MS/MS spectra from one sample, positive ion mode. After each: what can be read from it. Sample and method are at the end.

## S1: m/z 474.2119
pico 103.0775 intens. 9
pico 129.0619 intens. 10
pico 133.0854 intens. 15
pico 135.1118 intens. 9 "C5H15N2O2+"
pico 176.0555 intens. 12
pico 193.0467 intens. 10 "C8H10NaO4+"
pico 207.0930 intens. 47
pico 247.0934 intens. 16
pico 285.1425 intens. 12
pico 300.1457 intens. 23
pico 317.1508 intens. 11
pico 324.1345 intens. 10
pico 355.3155 intens. 10
pico 360.8916 intens. 11
pico 439.9246 intens. 10
pico 446.2064 intens. 11
pico 472.3384 intens. 13
pico 474.2104 intens. 100 "C24H29N5NaO4+ precursor"
Annotation: Tentative composition C24H29N5NaO4+. (p = 0.58). RT = 3.9 min

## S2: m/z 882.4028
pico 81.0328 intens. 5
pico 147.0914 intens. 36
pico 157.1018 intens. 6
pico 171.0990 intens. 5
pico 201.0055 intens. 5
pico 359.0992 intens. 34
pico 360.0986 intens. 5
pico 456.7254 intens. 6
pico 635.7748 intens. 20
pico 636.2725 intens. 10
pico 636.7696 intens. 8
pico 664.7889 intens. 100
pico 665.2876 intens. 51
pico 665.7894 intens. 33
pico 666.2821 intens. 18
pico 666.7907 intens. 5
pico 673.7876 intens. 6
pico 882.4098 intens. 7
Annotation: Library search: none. Formula: undetermined. Low-mass fragments fit 157.1018 C12H13+, 147.0914 C9H11N2+. RT = 4.0 min

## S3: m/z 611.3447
pico 79.0536 intens. 8 "C6H7+"
pico 150.0912 intens. 61 "C9H12NO+"
pico 155.0992 intens. 7
pico 167.1051 intens. 7
pico 168.1039 intens. 69
pico 233.1573 intens. 10
pico 254.9561 intens. 7
pico 275.1798 intens. 32 "C21H23+"
pico 293.1831 intens. 76
pico 294.1916 intens. 10 "C13H28NO6+"
pico 301.1584 intens. 7 "C22H21O+"
pico 305.1852 intens. 11 "C17H25N2O3+"
pico 319.1714 intens. 7
pico 524.0134 intens. 7
pico 590.2916 intens. 7
pico 600.8575 intens. 7
pico 608.3257 intens. 12
pico 611.3438 intens. 100 "C33H47N4O7+ precursor"
Annotation: Likely formula C33H46N4O7 ([M+H]+, ion C33H47N4O7+). Class: Tetrapyrroles and derivatives. This scan alone may not settle the call. (p = 0.78). RT = 4.2 min

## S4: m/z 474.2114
pico 124.0849 intens. 13 "C4H11N3Na+"
pico 142.0507 intens. 8 "C7H7N2Na+•"
pico 182.0827 intens. 8 "C12H10N2+•"
pico 207.0909 intens. 32 "C14H11N2+"
pico 208.0970 intens. 13
pico 214.1213 intens. 8 "C14H16NO+"
pico 238.1105 intens. 11 "C15H14N2O+•"
pico 240.1191 intens. 10 "C10H19NNaO4+"
pico 271.1620 intens. 8
pico 285.1338 intens. 22
pico 300.1494 intens. 15 "C20H18N3+ (C4H11N2NaO4 lost)"
pico 328.1467 intens. 18
pico 341.2645 intens. 11
pico 415.1458 intens. 8
pico 417.1929 intens. 13 "C24H25N4O3+ (H4NNaO lost)"
pico 456.1921 intens. 10
pico 472.2082 intens. 14
pico 474.2106 intens. 100
Annotation: Likely Valeryl-4-hydroxyvalsartan, CC(O)CCC(=O)N(Cc1ccc(-c2ccccc2-c2nn[nH]n2)cc1)C(C(=O)O)C(C)C or a close isomer (C24H29N5O4, [M+Na]+). Class: Carboxylic acids and derivatives. (p = 0.75). RT = 3.9 min.
Chance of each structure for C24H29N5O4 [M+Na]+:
  0.43 Valeryl-4-hydroxyvalsartan, CC(O)CCC(=O)N(Cc1ccc(-c2ccccc2-c2nn[nH]n2)cc1)C(C(=O)O)C(C)C
  0.05 CCOC(=O)C(C(C)CO)N(Cc1ccc(-c2ccccc2-c2nn[nH]n2)cc1)C(=O)CC (in silico)
  0.52 something else

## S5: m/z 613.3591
pico 80.0532 intens. 9
pico 89.0592 intens. 22
pico 124.0819 intens. 10
pico 133.0867 intens. 34
pico 138.0930 intens. 7
pico 146.0948 intens. 11
pico 162.0876 intens. 8 "C5H12N3O3+"
pico 171.1152 intens. 8
pico 177.0835 intens. 10
pico 177.1143 intens. 16
pico 180.1018 intens. 100 "C10H14NO2+"
pico 181.1044 intens. 12
pico 188.1020 intens. 12 "C7H14N3O3+"
pico 221.1416 intens. 8
pico 305.1873 intens. 27
pico 306.1630 intens. 7
pico 309.1859 intens. 7 "C21H25O2+"
pico 613.3611 intens. 29 "C33H49N4O7+ precursor"
Annotation: Tentative composition C33H49N4O7+. This scan alone may not settle the call. (p = 0.76). RT = 4.1 min

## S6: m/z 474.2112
pico 89.0588 intens. 7
pico 155.1047 intens. 3
pico 168.1072 intens. 3
pico 178.0791 intens. 5
pico 190.0655 intens. 3 "C14H8N+"
pico 206.0822 intens. 4
pico 207.0933 intens. 19
pico 208.0925 intens. 7
pico 229.0686 intens. 3 "C9H10N4NaO2+"
pico 300.1490 intens. 24 "C20H18N3+ (C4H11N2NaO4 lost)"
pico 301.1497 intens. 4
pico 328.1519 intens. 10
pico 331.1454 intens. 3 "C21H19N2O2+ (C3H10N3NaO2 lost)"
pico 346.1596 intens. 7 "C15H23N4NaO4+•"
pico 446.2083 intens. 7
pico 447.2125 intens. 4
pico 456.2004 intens. 7 "C24H27N5NaO3+ (H2O lost)"
pico 474.2110 intens. 100 "C24H29N5NaO4+ precursor"
Annotation: Likely Valeryl-4-hydroxyvalsartan, CC(O)CCC(=O)N(Cc1ccc(-c2ccccc2-c2nn[nH]n2)cc1)C(C(=O)O)C(C)C or a close isomer (C24H29N5O4, [M+Na]+). Class: Carboxylic acids and derivatives. (p = 0.75). RT = 3.9 min.
Chance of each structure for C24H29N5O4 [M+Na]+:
  0.43 Valeryl-4-hydroxyvalsartan, CC(O)CCC(=O)N(Cc1ccc(-c2ccccc2-c2nn[nH]n2)cc1)C(C(=O)O)C(C)C
  0.04 CCOC(=O)C(C(C)CO)N(Cc1ccc(-c2ccccc2-c2nn[nH]n2)cc1)C(=O)CC (in silico)
  0.53 something else

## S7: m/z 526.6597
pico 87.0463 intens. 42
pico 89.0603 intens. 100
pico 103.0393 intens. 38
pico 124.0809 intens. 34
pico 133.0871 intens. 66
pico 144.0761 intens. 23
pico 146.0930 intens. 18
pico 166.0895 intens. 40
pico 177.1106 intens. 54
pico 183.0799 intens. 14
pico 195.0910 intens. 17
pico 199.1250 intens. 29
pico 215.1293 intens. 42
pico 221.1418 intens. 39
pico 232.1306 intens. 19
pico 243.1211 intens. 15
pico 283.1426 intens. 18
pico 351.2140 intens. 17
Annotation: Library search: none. Formula: undetermined. Low-mass fragments fit 144.0761 C5H10N3O2+, 103.0393 C4H7O3+, 89.0603 C4H9O2+. Commonly read as 89.0603 (polyethylene glycol unit), though other structures fit. RT = 3.8 min

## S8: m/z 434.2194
pico 175.1468 intens. 15 "C13H19+"
pico 175.9832 intens. 9
pico 178.0798 intens. 10
pico 180.0769 intens. 21 "C8H10N3O2+"
pico 190.0644 intens. 11 "C14H8N+"
pico 191.0716 intens. 12 "C14H9N+•"
pico 192.0689 intens. 14 "C13H8N2+•"
pico 207.0907 intens. 46 "C14H11N2+"
pico 235.0972 intens. 100 "C14H11N4+ (C10H17NO3 lost)"
pico 236.1017 intens. 34
pico 251.1448 intens. 11
pico 271.1540 intens. 10 "C15H19N4O+ (C9H9NO2 lost)"
pico 291.1523 intens. 15
pico 350.1568 intens. 72
pico 415.2861 intens. 22
pico 431.3090 intens. 13
pico 432.2250 intens. 21
pico 434.2159 intens. 15 "C24H28N5O3+ precursor"
Annotation: Tentative composition C24H28N5O3+. Class: Carboxylic acids and derivatives. (p = 0.75). RT = 4.1 min.
Chance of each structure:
  0.30 Valeryl-4-hydroxyvalsartan, CC(O)CCC(=O)N(Cc1ccc(-c2ccccc2-c2nn[nH]n2)cc1)C(C(=O)O)C(C)C as [M+H-H2O]+
  0.03 CCC(=O)N(Cc1ccc(-c2ccccc2-c2nn[nH]n2)cc1)CC1(C(=O)O)CCCC1 as [M+H]+ (in silico)
  0.67 something else

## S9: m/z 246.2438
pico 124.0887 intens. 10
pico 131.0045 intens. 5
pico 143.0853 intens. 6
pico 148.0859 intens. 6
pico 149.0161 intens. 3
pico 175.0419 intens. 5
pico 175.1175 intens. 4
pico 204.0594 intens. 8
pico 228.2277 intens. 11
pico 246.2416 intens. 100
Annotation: Ion formula C14H32NO2+; adduct and structure open. This scan alone may not settle the call. RT = 4.1 min

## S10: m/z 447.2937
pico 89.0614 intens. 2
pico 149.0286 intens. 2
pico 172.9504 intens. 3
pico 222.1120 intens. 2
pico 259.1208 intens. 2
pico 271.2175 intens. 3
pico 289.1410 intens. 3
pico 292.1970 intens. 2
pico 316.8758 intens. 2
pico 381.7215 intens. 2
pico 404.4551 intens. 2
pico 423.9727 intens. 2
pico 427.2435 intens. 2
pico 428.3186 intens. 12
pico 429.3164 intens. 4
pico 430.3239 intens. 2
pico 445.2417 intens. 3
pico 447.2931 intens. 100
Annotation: Tentative composition C21H44NaO8+. Another ion of the same compound would help confirm this. RT = 4.0 min

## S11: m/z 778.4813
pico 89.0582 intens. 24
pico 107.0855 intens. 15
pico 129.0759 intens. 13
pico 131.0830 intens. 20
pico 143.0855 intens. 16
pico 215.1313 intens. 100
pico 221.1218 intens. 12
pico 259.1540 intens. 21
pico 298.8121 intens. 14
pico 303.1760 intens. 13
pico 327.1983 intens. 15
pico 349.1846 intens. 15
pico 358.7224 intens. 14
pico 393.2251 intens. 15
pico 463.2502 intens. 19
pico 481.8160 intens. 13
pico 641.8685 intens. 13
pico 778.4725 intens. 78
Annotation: Ion formula C35H72NO17+; adduct and structure open. This scan alone may not settle the call. RT = 4.0 min

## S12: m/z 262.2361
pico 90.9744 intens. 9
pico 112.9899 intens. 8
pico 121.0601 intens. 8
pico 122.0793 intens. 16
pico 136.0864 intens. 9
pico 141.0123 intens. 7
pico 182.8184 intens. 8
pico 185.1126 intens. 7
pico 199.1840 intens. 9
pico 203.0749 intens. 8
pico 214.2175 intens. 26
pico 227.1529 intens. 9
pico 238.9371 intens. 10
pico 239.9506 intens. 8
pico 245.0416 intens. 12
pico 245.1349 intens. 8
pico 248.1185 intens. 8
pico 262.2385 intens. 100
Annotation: Tentative composition C14H32NO3+. This scan alone may not settle the call. RT = 4.2 min

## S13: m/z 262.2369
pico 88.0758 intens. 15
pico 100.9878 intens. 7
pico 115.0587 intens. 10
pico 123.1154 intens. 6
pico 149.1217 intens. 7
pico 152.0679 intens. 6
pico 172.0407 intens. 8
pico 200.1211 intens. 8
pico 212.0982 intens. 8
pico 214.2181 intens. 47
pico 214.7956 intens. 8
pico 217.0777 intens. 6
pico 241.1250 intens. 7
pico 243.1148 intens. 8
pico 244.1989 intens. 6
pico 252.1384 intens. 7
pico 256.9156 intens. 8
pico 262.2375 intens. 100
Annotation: Tentative composition C14H32NO3+. This scan alone may not settle the call. RT = 4.3 min

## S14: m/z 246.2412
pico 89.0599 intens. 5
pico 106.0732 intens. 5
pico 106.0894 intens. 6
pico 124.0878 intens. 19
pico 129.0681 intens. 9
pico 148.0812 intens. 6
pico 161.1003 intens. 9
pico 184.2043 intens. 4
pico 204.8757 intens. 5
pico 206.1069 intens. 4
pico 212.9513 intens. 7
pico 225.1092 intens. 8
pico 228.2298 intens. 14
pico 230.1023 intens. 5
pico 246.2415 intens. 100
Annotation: Tentative composition C14H32NO2+. This scan alone may not settle the call. RT = 4.2 min

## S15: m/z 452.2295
pico 178.0760 intens. 11
pico 180.0791 intens. 15
pico 190.0651 intens. 22 "C14H8N+"
pico 191.0718 intens. 9
pico 192.0681 intens. 13 "C13H8N2+•"
pico 205.0785 intens. 8
pico 206.0832 intens. 18 "C14H10N2+•"
pico 207.0921 intens. 100 "C14H11N2+"
pico 208.0961 intens. 19
pico 235.0979 intens. 65 "C14H11N4+ (piece *Cc1ccc(-c2ccccc2-c2nn[nH]n2)cc1)"
pico 236.1006 intens. 8
pico 306.1658 intens. 6
pico 307.1411 intens. 6 "C14H19N4O4+ (C10H11N lost)"
pico 352.1746 intens. 43 "C19H22N5O2+ (C5H8O2 lost)"
pico 353.1797 intens. 13
pico 406.2079 intens. 8
pico 434.2178 intens. 22 "C24H28N5O3+ (H2O lost)"
pico 435.2250 intens. 6
Annotation: Likely Valeryl-4-hydroxyvalsartan, CC(O)CCC(=O)N(Cc1ccc(-c2ccccc2-c2nn[nH]n2)cc1)C(C(=O)O)C(C)C (C24H29N5O4, [M+H]+). Class: Carboxylic acids and derivatives. (p = 0.88). RT = 3.9 min.
Chance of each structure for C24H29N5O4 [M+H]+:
  0.88 Valeryl-4-hydroxyvalsartan, CC(O)CCC(=O)N(Cc1ccc(-c2ccccc2-c2nn[nH]n2)cc1)C(C(=O)O)C(C)C
  0.12 something else

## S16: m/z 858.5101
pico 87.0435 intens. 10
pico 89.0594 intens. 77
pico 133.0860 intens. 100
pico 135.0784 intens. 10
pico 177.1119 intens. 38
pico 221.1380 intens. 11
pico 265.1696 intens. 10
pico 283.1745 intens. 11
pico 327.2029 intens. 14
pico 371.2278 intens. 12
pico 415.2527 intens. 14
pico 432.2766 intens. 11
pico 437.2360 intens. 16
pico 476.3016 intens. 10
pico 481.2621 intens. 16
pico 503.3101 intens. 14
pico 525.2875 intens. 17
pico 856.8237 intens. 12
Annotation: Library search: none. Formula: undetermined. Low-mass fragments fit 133.0860 C6H13O3+, 89.0594 C4H9O2+, 87.0435 C4H7O2+. Commonly read as 133.0860 (polyethylene glycol unit), 89.0594 (polyethylene glycol unit), though other structures fit. RT = 3.8 min

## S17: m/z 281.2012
pico 86.0957 intens. 92 "C5H12N+ (C14H13N lost)"
pico 119.0874 intens. 3
pico 121.0489 intens. 3
pico 193.0885 intens. 7
pico 194.0945 intens. 5
pico 208.1142 intens. 8
pico 246.9885 intens. 3
pico 263.2310 intens. 3
pico 271.1366 intens. 4
pico 281.2003 intens. 100 "C19H25N2+ precursor"
Annotation: [M+H]+ of C19H24N2; best candidate, uncertain: imipramine, CN(C)CCCN1c2ccccc2CCc2ccccc21. Class: Benzazepines. (p = 0.57). RT = 4.1 min.
Chance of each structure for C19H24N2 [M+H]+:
  0.57 imipramine, CN(C)CCCN1c2ccccc2CCc2ccccc21
  0.08 CNCC(C)CN1c2ccccc2CCc2ccccc21
  0.35 something else

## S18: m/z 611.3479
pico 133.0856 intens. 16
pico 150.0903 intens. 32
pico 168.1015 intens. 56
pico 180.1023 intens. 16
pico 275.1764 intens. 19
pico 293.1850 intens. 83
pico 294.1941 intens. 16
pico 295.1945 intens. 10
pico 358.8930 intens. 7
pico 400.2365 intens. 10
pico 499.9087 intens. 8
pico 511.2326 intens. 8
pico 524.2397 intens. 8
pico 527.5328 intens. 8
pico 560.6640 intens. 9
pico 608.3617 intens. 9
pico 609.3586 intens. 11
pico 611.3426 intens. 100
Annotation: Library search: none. Formula: undetermined. RT = 4.2 min

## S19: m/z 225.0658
pico 179.0605 intens. 38 "C12H7N2+ (CH2O2 lost)"
pico 180.0628 intens. 5
pico 197.0726 intens. 3
pico 207.0553 intens. 82 "C13H7N2O+ (H2O lost)"
pico 208.0591 intens. 9
pico 225.0657 intens. 100 "C13H9N2O2+ precursor"
Annotation: Likely phenazine-1-carboxylic acid, O=C(O)c1cccc2nc3ccccc3nc12 (C13H8N2O2, [M+H]+). Class: Diazanaphthalenes. (p = 0.89). RT = 3.9 min.
Chance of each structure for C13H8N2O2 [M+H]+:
  0.89 phenazine-1-carboxylic acid, O=C(O)c1cccc2nc3ccccc3nc12
  0.11 something else

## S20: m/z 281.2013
pico 86.0963 intens. 88 "C5H12N+ (C14H13N lost)"
pico 91.0580 intens. 4
pico 101.0045 intens. 3
pico 133.0845 intens. 3
pico 137.0634 intens. 3
pico 164.9975 intens. 4
pico 172.9178 intens. 3
pico 193.0952 intens. 9
pico 208.1097 intens. 13
pico 209.1181 intens. 3
pico 236.1443 intens. 6 "C17H18N+ (C2H7N lost)"
pico 248.1767 intens. 4
pico 279.6991 intens. 3
pico 281.2014 intens. 100 "C19H25N2+ precursor"
Annotation: [M+H]+ of C19H24N2; best candidate, uncertain: imipramine, CN(C)CCCN1c2ccccc2CCc2ccccc21. Class: Benzazepines. (p = 0.61). RT = 4.1 min.
Chance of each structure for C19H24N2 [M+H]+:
  0.61 imipramine, CN(C)CCCN1c2ccccc2CCc2ccccc21
  0.05 Propazepine, CN(C)CCCN1Cc2ccccc2Cc2ccccc21
  0.03 CN(C)CCCN1C2=CC=CCC2=CCc2ccccc21
  0.31 something else

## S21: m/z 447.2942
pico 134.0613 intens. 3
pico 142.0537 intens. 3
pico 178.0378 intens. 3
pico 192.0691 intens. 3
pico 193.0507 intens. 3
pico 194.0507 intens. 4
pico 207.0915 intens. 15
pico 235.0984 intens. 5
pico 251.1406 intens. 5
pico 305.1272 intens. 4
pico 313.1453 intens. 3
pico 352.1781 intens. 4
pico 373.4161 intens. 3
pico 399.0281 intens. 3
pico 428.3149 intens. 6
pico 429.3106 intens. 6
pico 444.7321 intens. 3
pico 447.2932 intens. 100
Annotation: Tentative composition C21H44NaO8+. Another ion of the same compound would help confirm this. RT = 4.1 min

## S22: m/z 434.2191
pico 135.1170 intens. 8 "C10H15+"
pico 146.0270 intens. 7
pico 155.1002 intens. 7
pico 162.0449 intens. 8
pico 164.0658 intens. 8
pico 180.0792 intens. 12
pico 190.0709 intens. 20 "C8H8N5O+"
pico 205.0739 intens. 9
pico 207.0907 intens. 45 "C14H11N2+"
pico 215.1831 intens. 7
pico 227.1809 intens. 7
pico 235.0962 intens. 100 "C14H11N4+ (C10H17NO3 lost)"
pico 291.1557 intens. 13 "C15H21N3O3+•"
pico 350.1665 intens. 38
pico 397.2677 intens. 10
pico 407.1436 intens. 7
pico 415.1999 intens. 12 "C24H25N5O2+•"
pico 432.3166 intens. 8
Annotation: Tentative composition C24H28N5O3+. Class: Carboxylic acids and derivatives. (p = 0.75). RT = 4.2 min.
Chance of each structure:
  0.30 Valeryl-4-hydroxyvalsartan, CC(O)CCC(=O)N(Cc1ccc(-c2ccccc2-c2nn[nH]n2)cc1)C(C(=O)O)C(C)C as [M+H-H2O]+
  0.03 CCC(=O)N(Cc1ccc(-c2ccccc2-c2nn[nH]n2)cc1)CC1(C(=O)O)CCCC1 as [M+H]+ (in silico)
  0.67 something else

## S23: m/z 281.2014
pico 86.0687 intens. 6
pico 86.0965 intens. 72 "C5H12N+ (C14H13N lost)"
pico 87.0999 intens. 8
pico 93.0700 intens. 5 "C7H9+ (C12H16N2 lost)"
pico 99.0804 intens. 6
pico 123.0443 intens. 5
pico 136.9298 intens. 4
pico 165.0726 intens. 4
pico 182.1646 intens. 4
pico 187.1461 intens. 5
pico 189.1002 intens. 6
pico 208.1096 intens. 17
pico 219.8798 intens. 4
pico 236.1434 intens. 16 "C17H18N+ (C2H7N lost)"
pico 241.1147 intens. 5
pico 272.1932 intens. 5
pico 279.1258 intens. 4
pico 281.2020 intens. 100 "C19H25N2+ precursor"
Annotation: [M+H]+ of C19H24N2; best candidate, uncertain: imipramine, CN(C)CCCN1c2ccccc2CCc2ccccc21. Class: Benzazepines. (p = 0.61). RT = 4.0 min.
Chance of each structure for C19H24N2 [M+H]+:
  0.61 imipramine, CN(C)CCCN1c2ccccc2CCc2ccccc21
  0.07 Propazepine, CN(C)CCCN1Cc2ccccc2Cc2ccccc21
  0.32 something else

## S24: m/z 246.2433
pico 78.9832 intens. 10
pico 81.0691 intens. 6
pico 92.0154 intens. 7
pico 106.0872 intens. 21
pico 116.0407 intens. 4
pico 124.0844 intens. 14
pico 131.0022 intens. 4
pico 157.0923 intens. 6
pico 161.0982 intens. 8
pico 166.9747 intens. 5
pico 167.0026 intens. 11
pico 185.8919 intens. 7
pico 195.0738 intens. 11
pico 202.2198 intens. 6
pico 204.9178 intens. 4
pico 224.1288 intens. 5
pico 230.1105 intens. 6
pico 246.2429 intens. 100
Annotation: Tentative composition C14H32NO2+. RT = 4.1 min

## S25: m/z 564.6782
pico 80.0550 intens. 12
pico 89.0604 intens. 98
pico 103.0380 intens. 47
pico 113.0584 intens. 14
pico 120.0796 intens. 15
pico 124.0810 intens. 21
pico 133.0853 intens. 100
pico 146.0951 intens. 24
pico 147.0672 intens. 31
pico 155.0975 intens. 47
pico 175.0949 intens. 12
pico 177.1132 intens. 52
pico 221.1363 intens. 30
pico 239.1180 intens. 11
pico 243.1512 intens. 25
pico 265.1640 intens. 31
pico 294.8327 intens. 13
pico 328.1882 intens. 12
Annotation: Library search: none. Formula: undetermined. Low-mass fragments fit 103.0380 C4H7O3+, 89.0604 C4H9O2+. Commonly read as 89.0604 (polyethylene glycol unit), though other structures fit. RT = 3.9 min

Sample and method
Organism or sample type: Homo sapiens
Instrument: maXis
Study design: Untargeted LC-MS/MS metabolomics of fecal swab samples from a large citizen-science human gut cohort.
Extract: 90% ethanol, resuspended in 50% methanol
Material: feces
Clinical group: unhealthy (not otherwise specified)
Dataset: AmericanGut3K dataset
